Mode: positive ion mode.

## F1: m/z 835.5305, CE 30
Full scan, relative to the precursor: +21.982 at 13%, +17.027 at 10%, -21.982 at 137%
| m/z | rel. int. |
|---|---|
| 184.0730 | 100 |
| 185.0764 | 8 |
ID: Ion C46H77NO10P+, likely [M+H]+ of C46H76NO10P; structure open. The selected precursor is its M+1 isotope peak. Confidence 0.70. Observed at 278 s.

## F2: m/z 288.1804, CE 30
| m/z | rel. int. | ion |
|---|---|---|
| 88.0756 | 63 | C4H10NO+ |
| 106.0859 | 100 | C4H12NO2+ |
| 113.0599 | 20 | C6H9O2+ |
| 227.2010 | 16 |  |
ID: Composition C14H26NO5+; not identified further. This scan alone may not settle the call. Confidence 0.95. The spectrum may be mixed. Observed at 279 s.

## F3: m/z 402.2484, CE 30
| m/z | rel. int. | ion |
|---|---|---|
| 59.5684 | 42 |  |
| 88.1121 | 100 | C5H14N+ |
| 146.0812 | 68 | C6H12NO3+ |
| 340.9794 | 46 |  |
ID: Best ion formula, uncertain: C20H36NO7+. Another ion of the same compound would help confirm this. Confidence 0.80. The spectrum may be mixed. Observed at 279 s.

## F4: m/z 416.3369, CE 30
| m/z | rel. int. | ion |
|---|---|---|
| 59.0600 | 56 |  |
| 70.0967 | 38 |  |
| 88.1120 | 100 |  |
| 119.0858 | 52 | C9H11+ |
| 157.0503 | 60 |  |
| 237.0508 | 35 |  |
| 306.3271 | 39 |  |
ID: Best ion formula, uncertain: C23H46NO5+. Another ion of the same compound would help confirm this. Confidence 0.71. The spectrum may be mixed. Observed at 279 s.

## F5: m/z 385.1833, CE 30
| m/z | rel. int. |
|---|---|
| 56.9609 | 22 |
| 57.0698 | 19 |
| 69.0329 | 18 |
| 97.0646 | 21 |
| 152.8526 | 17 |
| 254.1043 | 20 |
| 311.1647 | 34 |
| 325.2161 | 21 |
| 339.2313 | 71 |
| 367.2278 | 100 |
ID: Fragments with one fitting formula: 97.0646 C6H9O+, 57.0698 C4H9+. No formula scored well. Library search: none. The spectrum may be mixed. Observed at 279 s.

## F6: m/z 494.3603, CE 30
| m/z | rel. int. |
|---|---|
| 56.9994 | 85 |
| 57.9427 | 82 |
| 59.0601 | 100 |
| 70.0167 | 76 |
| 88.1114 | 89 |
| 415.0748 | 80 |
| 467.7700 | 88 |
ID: Best ion formula, uncertain: C27H53KNO4+. Another ion of the same compound would help confirm this. Some main peaks are unassigned, so the spectrum may be mixed. The spectrum may be mixed. Observed at 279 s.

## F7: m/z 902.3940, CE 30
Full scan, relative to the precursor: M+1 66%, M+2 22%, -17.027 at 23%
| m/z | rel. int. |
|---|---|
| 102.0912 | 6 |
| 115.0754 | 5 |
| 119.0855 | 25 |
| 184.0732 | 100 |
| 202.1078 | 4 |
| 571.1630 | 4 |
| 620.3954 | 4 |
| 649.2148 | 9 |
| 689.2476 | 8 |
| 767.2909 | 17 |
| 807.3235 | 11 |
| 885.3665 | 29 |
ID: Neutral losses: NH3 to 885.3665. Fragments with one fitting formula: 119.0855 C9H11+, 102.0912 C5H12NO+. No formula scored well. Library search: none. Observed at 279 s.

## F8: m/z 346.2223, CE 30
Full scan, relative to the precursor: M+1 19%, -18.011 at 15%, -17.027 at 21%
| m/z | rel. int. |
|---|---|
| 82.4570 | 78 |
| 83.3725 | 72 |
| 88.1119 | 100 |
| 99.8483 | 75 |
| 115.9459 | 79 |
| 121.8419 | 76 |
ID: Best ion formula, uncertain: C17H32NO6+. This scan alone may not settle the call. Some main peaks are unassigned, so the spectrum may be mixed. Observed at 280 s.

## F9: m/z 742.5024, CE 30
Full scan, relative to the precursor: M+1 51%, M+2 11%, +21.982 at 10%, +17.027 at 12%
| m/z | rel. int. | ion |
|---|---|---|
| 184.0731 | 100 | C5H15NO4P+ |
ID: Best ion formula, uncertain: C40H73NO9P+. Another ion of the same compound would help confirm this. Confidence 0.72. Observed at 280 s.

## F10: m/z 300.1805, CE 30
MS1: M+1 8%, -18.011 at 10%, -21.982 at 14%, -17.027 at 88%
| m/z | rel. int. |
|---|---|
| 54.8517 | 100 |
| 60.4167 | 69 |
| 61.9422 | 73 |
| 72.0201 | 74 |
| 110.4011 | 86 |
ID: Best ion formula, uncertain: C15H26NO5+. This scan alone may not settle the call. Some main peaks are unassigned, so the spectrum may be mixed. Observed at 280 s.

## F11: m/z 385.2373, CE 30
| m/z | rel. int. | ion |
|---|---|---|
| 88.0710 | 13 |  |
| 97.0651 | 23 | C6H9O+ |
| 109.0645 | 23 | C7H9O+ |
| 123.0414 | 19 |  |
| 148.0669 | 13 |  |
| 283.1704 | 16 |  |
| 311.1664 | 18 |  |
| 339.2314 | 65 | C23H31O2+ (loss of CH2O2) |
| 367.2251 | 100 | C24H31O3+ (loss of H2O) |
ID: Ion C24H33O4+, likely [M+H]+ of C24H32O4; structure open. Confidence 0.88. The spectrum may be mixed. Observed at 280 s.

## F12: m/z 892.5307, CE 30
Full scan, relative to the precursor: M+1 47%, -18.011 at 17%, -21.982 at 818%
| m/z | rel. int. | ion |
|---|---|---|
| 102.0914 | 8 | C5H12NO+ |
| 146.9821 | 9 | C2H5NaO4P+ |
| 166.1603 | 5 |  |
| 184.0732 | 100 |  |
| 591.4020 | 14 |  |
| 709.4951 | 9 | C44H70O5P+ |
| 833.4599 | 7 |  |
ID: Best ion formula, uncertain: C46H80NNaO12P+. Another ion of the same compound would help confirm this. Confidence 0.81. Observed at 280 s.

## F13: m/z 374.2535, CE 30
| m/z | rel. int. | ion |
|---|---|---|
| 74.0967 | 81 | C4H12N+ |
| 88.1122 | 100 | C5H14N+ |
| 109.0647 | 82 | C7H9O+ |
| 158.4950 | 88 |  |
ID: Best ion formula, uncertain: C19H36NO6+. Confidence 0.66. The spectrum may be mixed. Observed at 280 s.

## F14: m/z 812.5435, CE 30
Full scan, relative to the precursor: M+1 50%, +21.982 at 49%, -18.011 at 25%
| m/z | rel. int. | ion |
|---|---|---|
| 184.0732 | 100 | C5H15NO4P+ |
ID: Best ion formula, uncertain: C44H79NO10P+. Likely class: Glycerophospholipids. Confidence 0.70. Observed at 281 s.

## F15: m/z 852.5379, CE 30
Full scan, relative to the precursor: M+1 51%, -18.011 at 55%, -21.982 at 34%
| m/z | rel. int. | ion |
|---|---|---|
| 184.0732 | 100 | C5H15NO4P+ |
| 852.5388 | 5 | C46H79NO11P+ (precursor) |
ID: Best ion formula, uncertain: C46H79NO11P+. Confidence 0.81. Observed at 281 s.

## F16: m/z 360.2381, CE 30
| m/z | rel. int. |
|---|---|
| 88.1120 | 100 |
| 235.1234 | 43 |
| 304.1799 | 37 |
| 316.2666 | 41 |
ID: Best ion formula, uncertain: C18H34NO6+. This scan alone may not settle the call. The spectrum may be mixed. Observed at 281 s.

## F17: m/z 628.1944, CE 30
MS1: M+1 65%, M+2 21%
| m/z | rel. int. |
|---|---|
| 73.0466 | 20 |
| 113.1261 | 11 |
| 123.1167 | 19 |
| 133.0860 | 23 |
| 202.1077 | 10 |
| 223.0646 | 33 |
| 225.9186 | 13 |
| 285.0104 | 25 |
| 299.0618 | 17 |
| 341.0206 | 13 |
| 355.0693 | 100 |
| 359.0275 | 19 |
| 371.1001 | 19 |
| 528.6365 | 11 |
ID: Likely siloxane background ion. Confidence 0.95. Observed at 282 s.

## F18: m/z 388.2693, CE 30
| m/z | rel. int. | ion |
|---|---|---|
| 57.5248 | 19 |  |
| 78.7984 | 20 |  |
| 88.1119 | 100 | C5H14N+ |
| 90.2295 | 19 |  |
| 105.5570 | 15 |  |
ID: Best ion formula, uncertain: C20H38NO6+. Another ion of the same compound would help confirm this. Confidence 0.81. The spectrum may be mixed. Observed at 282 s.

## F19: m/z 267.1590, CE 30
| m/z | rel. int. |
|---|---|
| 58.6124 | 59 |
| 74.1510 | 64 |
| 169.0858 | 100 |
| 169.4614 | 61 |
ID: Composition C15H23O4+; not identified further. This scan alone may not settle the call. The spectrum may be mixed. Observed at 282 s.

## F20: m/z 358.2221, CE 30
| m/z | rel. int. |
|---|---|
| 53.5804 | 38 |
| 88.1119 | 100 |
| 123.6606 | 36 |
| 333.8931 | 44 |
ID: Best ion formula, uncertain: C18H32NO6+. This scan alone may not settle the call. Some main peaks are unassigned, so the spectrum may be mixed. The spectrum may be mixed. Observed at 282 s.

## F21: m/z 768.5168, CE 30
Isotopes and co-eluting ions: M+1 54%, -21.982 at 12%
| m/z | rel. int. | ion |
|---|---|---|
| 86.0967 | 5 | C5H12N+ |
| 184.0526 | 6 |  |
| 184.0731 | 100 | C5H15NO4P+ |
ID: Likely the lipid PC 34:5;O (C42H74NO9P, [M+H]+). Confidence 0.81. Observed at 282 s.

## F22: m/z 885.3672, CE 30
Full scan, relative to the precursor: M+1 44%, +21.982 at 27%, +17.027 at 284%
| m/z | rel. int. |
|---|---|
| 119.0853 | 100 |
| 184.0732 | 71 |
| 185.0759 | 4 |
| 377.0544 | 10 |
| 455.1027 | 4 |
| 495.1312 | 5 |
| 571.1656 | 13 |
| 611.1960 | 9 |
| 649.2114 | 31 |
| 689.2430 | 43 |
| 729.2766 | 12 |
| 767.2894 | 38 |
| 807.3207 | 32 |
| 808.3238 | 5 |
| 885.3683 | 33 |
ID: Neutral losses: C6H6 to 807.3207. Fragments with one fitting formula: 119.0853 C9H11+. No formula scored well. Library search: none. Observed at 283 s.

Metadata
MS platform: Thermo Orbitrap ID-X Tribrid
Run type: pooled QC
Method: positive mode lipidomics, C18
This injection: chromatography: Reversed phase; Thermo Accucore Vanquish C18+ UHPLC (100 x 2.1mm, 1.5um); material: Worms
Project: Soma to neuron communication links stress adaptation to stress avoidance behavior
